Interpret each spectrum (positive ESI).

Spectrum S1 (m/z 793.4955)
95.085 ... 65 <C7H11+>
109.101 ... 41 <C8H13+>
120.966 ... 341
184.072 ... 79
195.002 ... 88 <C3H9NaO6P+>
337.272 ... 999 <C21H37O3+>
359.254 ... 130 <C21H36NaO3+>
439.221 ... 49
457.230 ... 286 <C21H39NaO7P+>
465.232 ... 31
Interpretation: Best ion formula, uncertain: C42H75NaO10P+. Eluted at 1908 s.

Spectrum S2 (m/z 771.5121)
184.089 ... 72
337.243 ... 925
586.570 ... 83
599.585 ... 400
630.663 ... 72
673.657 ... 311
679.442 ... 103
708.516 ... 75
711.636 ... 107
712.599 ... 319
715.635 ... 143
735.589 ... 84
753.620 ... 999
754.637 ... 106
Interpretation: The ion is C42H76O10P+. This scan alone may not settle the call. Some main peaks are unassigned, so the spectrum may be mixed. Eluted at 1910 s.

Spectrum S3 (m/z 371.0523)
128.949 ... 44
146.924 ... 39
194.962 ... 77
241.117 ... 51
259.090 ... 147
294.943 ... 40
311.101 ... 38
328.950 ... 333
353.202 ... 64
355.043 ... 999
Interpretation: Reads as metal adduct ion. This scan alone may not settle the call. Estimated probability 0.76. Eluted at 1944 s.

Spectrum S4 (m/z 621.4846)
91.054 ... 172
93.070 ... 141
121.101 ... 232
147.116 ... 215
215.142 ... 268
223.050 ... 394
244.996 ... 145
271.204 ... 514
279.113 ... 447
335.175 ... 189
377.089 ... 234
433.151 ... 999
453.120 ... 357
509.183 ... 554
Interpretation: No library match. No formula scored well. Fragments with one fitting formula: 147.116 C11H15+, 121.101 C9H13+, 93.070 C7H9+, 91.054 C7H7+. Commonly read as 91.054 (benzyl or tropylium), though other structures fit. Eluted at 1957 s.

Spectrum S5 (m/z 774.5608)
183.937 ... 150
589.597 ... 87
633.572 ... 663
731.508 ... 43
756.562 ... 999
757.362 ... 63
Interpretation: Best ion formula, uncertain: C42H81NO9P+. This scan alone may not settle the call. Some main peaks are unassigned, so the spectrum may be mixed. Eluted at 1963 s.

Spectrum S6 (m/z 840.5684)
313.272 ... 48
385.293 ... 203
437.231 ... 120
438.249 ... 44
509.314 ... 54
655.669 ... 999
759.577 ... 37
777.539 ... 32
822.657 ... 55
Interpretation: Best ion formula, uncertain: C46H83NO10P+. Some main peaks are unassigned, so the spectrum may be mixed. Eluted at 1990 s.

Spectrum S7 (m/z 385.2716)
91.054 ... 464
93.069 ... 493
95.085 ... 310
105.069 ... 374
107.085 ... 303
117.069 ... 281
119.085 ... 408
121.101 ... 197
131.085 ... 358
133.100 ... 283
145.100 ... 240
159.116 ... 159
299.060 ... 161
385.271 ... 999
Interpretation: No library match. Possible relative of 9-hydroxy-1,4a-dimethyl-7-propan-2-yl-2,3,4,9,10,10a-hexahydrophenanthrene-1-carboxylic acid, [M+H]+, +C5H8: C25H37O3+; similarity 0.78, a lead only. No formula scored well. Fragments with one fitting formula: 159.116 C12H15+, 145.100 C11H13+, 133.100 C10H13+, 131.085 C10H11+, 121.101 C9H13+, 119.085 C9H11+, 117.069 C9H9+, 107.085 C8H11+, 105.069 C8H9+, 95.085 C7H11+, 93.069 C7H9+, 91.054 C7H7+. Commonly read as 91.054 (benzyl or tropylium), though other structures fit. Eluted at 1995 s.

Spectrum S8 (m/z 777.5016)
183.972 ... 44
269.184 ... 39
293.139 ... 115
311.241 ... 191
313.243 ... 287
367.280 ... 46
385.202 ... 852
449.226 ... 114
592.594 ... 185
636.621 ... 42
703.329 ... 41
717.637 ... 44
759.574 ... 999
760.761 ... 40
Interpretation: Best ion formula, uncertain: C44H74O9P+. This ion alone may not settle the call. Some main peaks are unassigned, so the spectrum may be mixed. Eluted at 1999 s.

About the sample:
Source: Mus musculus
Mass spectrometer: LTQ Orbitrap Velos Pro
Study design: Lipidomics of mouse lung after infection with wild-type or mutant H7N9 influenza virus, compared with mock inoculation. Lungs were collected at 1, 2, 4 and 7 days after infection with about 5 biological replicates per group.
Time: 7 days
Material: lung
Method: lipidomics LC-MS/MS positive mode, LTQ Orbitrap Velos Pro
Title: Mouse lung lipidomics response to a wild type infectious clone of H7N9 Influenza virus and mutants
